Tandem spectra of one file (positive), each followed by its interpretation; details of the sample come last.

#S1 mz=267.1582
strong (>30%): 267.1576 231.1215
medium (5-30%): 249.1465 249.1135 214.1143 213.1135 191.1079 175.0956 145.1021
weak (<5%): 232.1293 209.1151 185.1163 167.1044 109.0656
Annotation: Precursor loses H2O to 249.1465. Fragments: 249.1465 C15H21O3+, 213.1135 C11H17O4+, 191.1079 C12H15O2+, 185.1163 C10H17O3+, 175.0956 C8H15O4+, 145.1021 C11H13+. Likely formula C15H22O4 ([M+H]+, ion C15H23O4+). Confidence 0.84. tR 2.7 min.
Candidates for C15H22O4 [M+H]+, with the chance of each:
- CC1=COC2OC3(C)CCC4C(C)CCC1C24OO3: 44%
- C=C1C(O)OC2C1CCC(CO)=CCCC1(C)OC21: 4%
- something else: 52%

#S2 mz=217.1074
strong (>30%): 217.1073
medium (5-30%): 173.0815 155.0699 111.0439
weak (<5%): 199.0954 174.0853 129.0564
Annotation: The ion is C10H17O5+. A better scan would help confirm this. Confidence 0.93. tR 2.7 min.

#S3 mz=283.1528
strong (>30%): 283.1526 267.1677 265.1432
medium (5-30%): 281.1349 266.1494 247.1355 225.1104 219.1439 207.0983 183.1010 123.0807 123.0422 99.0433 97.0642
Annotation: Precursor loses H2O to 265.1432. Main product ions: 265.1432 C15H21O4+, 225.1104 C12H17O4+, 183.1010 C10H15O3+. Best ion formula, uncertain: C15H23O5+. Confidence 0.58. tR 2.9 min.

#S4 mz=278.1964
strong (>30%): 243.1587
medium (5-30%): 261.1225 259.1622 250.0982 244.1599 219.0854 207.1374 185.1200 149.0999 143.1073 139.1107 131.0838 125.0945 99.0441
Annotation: Precursor loses H2O + NH3 to 243.1587. Fragment formulas: 243.1587 C13H23O4+, 143.1073 C8H15O2+, 139.1107 C9H15O+, 99.0441 C5H7O2+. Best ion formula, uncertain: C13H28NO5+. Confidence 0.58. tR 2.9 min.

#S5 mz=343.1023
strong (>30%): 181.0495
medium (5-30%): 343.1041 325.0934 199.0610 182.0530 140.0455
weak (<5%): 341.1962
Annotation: Precursor loses H2O to 325.0934, C6H10O5 to 181.0495. Assigned ions: 325.0934 C15H17O8+, 199.0610 C9H11O5+, 181.0495 C9H9O4+. [M+H-H2O]+ of C15H20O10; a weak lead is COc1cc(C(=O)OCC2OC(O)C(O)C(O)C2O)cc(OC)c1O or something close to it. Class: Tannins. Confidence 0.55. tR 3.0 min.
Candidates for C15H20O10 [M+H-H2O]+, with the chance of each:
- COc1cc(C(=O)OCC2OC(O)C(O)C(O)C2O)cc(OC)c1O: 55%
- Benzoic acid + 1O, 2MeO, O-Hex, COc1cc(C(=O)OC2OC(CO)C(O)C(O)C2O)cc(OC)c1O: 5%
- something else: 40%

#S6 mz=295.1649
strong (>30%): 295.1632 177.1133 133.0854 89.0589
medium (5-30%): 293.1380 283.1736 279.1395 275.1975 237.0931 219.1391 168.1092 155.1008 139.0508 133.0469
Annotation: Likely formula C15H22N2O4 ([M+H]+, ion C15H23N2O4+). A better scan would help confirm this. Confidence 0.74. tR 3.0 min.

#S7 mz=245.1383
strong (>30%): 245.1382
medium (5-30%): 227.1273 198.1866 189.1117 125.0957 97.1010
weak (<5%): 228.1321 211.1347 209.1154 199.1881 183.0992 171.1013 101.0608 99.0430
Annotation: Precursor loses H2O to 227.1273. Fragment formulas: 227.1273 C12H19O4+, 189.1117 C9H17O4+, 125.0957 C8H13O+. The ion is C12H21O5+. Confidence 0.96. tR 3.1 min.

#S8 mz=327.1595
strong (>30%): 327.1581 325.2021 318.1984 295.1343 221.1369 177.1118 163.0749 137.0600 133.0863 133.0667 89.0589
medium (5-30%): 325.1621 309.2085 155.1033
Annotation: Precursor loses CH4O to 295.1343. Peaks explained: 295.1343 C19H19O3+, 163.0749 C10H11O2+, 137.0600 C8H9O2+. The ion is C20H23O4+. Confidence 0.99. tR 3.1 min.
Candidates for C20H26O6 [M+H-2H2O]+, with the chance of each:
- Secoisolariciresinol, COc1cc(CC(CO)C(CO)Cc2ccc(O)c(OC)c2)ccc1O: 25%
- something else: 75%

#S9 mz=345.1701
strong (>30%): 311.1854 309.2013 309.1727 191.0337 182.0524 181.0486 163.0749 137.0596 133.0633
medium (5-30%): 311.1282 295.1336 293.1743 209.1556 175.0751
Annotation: Fragment formulas: 181.0486 C9H9O4+, 163.0749 C10H11O2+, 137.0596 C8H9O2+. The ion is C20H25O5+. tR 3.1 min.

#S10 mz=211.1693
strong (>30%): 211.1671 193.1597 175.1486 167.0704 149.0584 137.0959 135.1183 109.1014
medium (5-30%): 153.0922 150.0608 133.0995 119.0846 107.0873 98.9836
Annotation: Precursor loses H2O to 193.1597, 2 H2O to 175.1486. The ion is C13H23O2+. A better scan would help confirm this. tR 3.3 min.

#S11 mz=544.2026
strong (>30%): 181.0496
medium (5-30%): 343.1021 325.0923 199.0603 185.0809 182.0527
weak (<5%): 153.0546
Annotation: Fragments: 343.1021 C15H19O9+, 185.0809 C9H13O4+, 181.0496 C9H9O4+. [M+NH4]+ of C24H30O13; a weak lead is COc1cc(C(=O)OCC2OC(Oc3cc(OC)c(OC)c(OC)c3)C(O)C(O)C2O)cc(OC)c1O or something close to it. Class: Tannins. Confidence 0.53. tR 3.4 min.
Candidates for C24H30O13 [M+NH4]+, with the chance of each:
- COc1cc(C(=O)OCC2OC(Oc3cc(OC)c(OC)c(OC)c3)C(O)C(O)C2O)cc(OC)c1O: 38%
- something else: 62%

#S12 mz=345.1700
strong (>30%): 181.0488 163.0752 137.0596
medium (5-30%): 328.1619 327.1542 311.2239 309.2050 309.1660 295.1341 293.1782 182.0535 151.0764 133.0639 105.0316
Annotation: Main product ions: 181.0488 C9H9O4+, 137.0596 C8H9O2+. Likely formula C20H24O5 ([M+H]+, ion C20H25O5+). Confidence 0.73. tR 3.4 min.
Candidates, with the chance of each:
- Secoisolariciresinol, COc1cc(CC(CO)C(CO)Cc2ccc(O)c(OC)c2)ccc1O as [M+H-H2O]+: 10%
- 3,4-Divanillyltetrahydrofuran, COc1cc(CC2COCC2Cc2ccc(O)c(OC)c2)ccc1O as [M+H]+: 6%
- something else: 84%

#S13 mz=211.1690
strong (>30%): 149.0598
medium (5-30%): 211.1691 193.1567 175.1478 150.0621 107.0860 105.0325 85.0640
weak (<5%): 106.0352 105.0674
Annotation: Precursor loses 2 H2O to 175.1478. The ion is C13H23O2+. A better scan would help confirm this. Much of the strong signal is not assigned to this ion. tR 3.5 min.

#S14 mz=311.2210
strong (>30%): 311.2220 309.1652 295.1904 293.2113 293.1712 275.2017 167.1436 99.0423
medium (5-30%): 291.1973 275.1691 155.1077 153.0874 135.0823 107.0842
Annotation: Precursor loses H2O to 293.2113. Fragment formulas: 295.1904 C17H27O4+, 293.2113 C18H29O3+, 275.2017 C18H27O2+, 167.1436 C11H19O+. Likely formula C18H30O4 ([M+H]+, ion C18H31O4+). tR 3.5 min.

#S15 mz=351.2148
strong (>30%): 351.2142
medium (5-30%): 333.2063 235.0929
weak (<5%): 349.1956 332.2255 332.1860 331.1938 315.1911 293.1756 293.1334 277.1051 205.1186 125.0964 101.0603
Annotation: Best ion formula, uncertain: C20H31O5+. A better scan would help confirm this. tR 3.5 min.

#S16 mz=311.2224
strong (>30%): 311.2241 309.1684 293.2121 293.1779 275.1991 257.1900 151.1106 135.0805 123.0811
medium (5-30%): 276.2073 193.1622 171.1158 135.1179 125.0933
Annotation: Precursor loses H2O to 293.2121, 3 H2O to 257.1900. Likely formula C18H30O4 ([M+H]+, ion C18H31O4+). Confidence 0.78. tR 3.6 min.

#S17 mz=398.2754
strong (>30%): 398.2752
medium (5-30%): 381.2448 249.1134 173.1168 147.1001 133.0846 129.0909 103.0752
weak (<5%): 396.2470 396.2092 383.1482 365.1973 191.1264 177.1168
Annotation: Main product ions: 133.0846 C6H13O3+, 129.0909 C7H13O2+, 103.0752 C5H11O2+. Best ion formula, uncertain: C18H40NO8+. tR 3.6 min.

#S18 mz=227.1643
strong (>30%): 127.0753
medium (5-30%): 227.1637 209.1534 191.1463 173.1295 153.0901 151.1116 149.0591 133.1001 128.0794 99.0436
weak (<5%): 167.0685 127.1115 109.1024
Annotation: Precursor loses H2O to 209.1534. Peaks explained: 209.1534 C13H21O2+, 153.0901 C9H13O2+, 127.0753 C7H11O2+, 99.0436 C5H7O2+. Likely formula C13H22O3 ([M+H]+, ion C13H23O3+). Confidence 0.81. tR 3.6 min.

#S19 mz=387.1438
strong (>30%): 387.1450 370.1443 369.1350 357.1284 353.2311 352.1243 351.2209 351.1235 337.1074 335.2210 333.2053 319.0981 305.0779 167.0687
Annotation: Precursor loses H2O to 369.1350, 2 H2O to 351.1235. Best ion formula, uncertain: C21H23O7+. tR 3.9 min.

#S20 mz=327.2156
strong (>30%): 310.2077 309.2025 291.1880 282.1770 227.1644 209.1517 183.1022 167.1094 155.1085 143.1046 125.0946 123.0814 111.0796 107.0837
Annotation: Fragments: 227.1644 C13H23O3+, 183.1022 C10H15O3+. Best ion formula, uncertain: C18H31O5+. Much of the strong signal is not assigned to this ion. tR 3.9 min.

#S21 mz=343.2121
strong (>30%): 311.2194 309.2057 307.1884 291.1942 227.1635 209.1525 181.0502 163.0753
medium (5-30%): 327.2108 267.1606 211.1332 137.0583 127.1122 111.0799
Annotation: Peaks explained: 307.1884 C18H27O4+, 227.1635 C13H23O3+, 209.1525 C13H21O2+, 181.0502 C9H9O4+, 163.0753 C10H11O2+, 127.1122 C8H15O+. Likely formula C18H30O6 ([M+H]+, ion C18H31O6+). Confidence 0.75. tR 3.9 min.

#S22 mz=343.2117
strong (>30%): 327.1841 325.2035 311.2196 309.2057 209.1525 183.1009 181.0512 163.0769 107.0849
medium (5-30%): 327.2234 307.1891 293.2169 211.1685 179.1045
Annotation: Precursor loses 2 H2O to 307.1891, C5H8O4 to 211.1685. Fragment formulas: 209.1525 C13H21O2+, 107.0849 C8H11+. Best ion formula, uncertain: C18H31O6+. tR 3.9 min.

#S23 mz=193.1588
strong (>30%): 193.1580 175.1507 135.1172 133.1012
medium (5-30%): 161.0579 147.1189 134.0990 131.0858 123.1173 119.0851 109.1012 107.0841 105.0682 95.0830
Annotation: Likely formula C13H20O ([M+H]+, ion C13H21O+). A better scan would help confirm this. Confidence 0.75. tR 4.0 min.
Candidates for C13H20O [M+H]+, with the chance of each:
- 1-(3-methyl-6-prop-1-en-2-ylcyclohex-2-en-1-yl)propan-2-one, C=C(C)C1CCC(C)=CC1CC(C)=O: 8%
- CC(=O)CCC1=C(C)C=CCC1(C)C: 7%
- something else: 85%

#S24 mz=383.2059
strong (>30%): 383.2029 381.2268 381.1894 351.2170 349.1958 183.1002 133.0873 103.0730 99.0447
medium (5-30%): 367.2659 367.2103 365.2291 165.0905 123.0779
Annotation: Low-mass fragments fit 99.0447 C5H7O2+. Formula: undetermined. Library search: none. tR 4.1 min.

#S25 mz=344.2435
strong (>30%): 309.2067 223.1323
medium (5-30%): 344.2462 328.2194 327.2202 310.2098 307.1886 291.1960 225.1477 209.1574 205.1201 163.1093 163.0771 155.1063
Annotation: Precursor loses H2O + NH3 to 309.2067. Fragments: 309.2067 C18H29O4+, 291.1960 C18H27O3+, 225.1477 C13H21O3+, 155.1063 C9H15O2+. Best ion formula, uncertain: C18H34NO5+. Confidence 0.89. tR 4.2 min.

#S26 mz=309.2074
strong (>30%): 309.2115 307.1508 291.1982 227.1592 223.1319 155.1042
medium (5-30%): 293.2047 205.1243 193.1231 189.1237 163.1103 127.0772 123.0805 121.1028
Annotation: Precursor loses H2O to 291.1982. Formula: undetermined. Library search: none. tR 4.2 min.

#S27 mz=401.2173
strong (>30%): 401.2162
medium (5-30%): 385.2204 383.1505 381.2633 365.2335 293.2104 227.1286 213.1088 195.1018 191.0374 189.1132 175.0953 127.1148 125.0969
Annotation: Best ion formula, uncertain: C20H33O8+. A better scan would help confirm this. tR 4.3 min.

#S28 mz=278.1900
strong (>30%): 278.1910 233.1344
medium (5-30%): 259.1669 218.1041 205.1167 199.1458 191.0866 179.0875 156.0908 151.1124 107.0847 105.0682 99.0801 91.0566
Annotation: The ion is C20H24N+. A better scan would help confirm this. tR 4.3 min.

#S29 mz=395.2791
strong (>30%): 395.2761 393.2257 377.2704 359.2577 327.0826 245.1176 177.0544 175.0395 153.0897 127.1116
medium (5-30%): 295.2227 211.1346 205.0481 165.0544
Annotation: Precursor loses H2O to 377.2704, 2 H2O to 359.2577. Peaks explained: 377.2704 C23H37O4+, 359.2577 C23H35O3+, 177.0544 C10H9O3+, 175.0395 C10H7O3+, 153.0897 C9H13O2+, 127.1116 C8H15O+. Best ion formula, uncertain: C23H39O5+. tR 4.4 min.

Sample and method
Study organism: Homo sapiens
Instrument: maXis
Preparation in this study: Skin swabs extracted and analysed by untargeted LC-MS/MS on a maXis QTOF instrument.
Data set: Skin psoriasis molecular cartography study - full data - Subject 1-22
